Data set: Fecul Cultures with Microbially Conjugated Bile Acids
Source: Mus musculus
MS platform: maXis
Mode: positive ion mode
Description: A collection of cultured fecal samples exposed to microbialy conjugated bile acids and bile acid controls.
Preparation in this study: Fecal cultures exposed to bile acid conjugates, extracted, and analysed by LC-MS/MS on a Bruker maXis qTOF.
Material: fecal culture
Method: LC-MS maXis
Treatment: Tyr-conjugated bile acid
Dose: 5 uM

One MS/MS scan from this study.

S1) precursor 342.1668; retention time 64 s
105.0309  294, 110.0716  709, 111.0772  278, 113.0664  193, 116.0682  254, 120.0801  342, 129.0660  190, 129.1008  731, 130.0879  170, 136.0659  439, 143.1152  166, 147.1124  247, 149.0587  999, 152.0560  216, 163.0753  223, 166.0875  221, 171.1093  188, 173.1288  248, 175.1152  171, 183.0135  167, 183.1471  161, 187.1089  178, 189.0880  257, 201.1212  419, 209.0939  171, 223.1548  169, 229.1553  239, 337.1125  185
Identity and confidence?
By mass alone: 116.0682 C5H10NO2+. No confident formula. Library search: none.
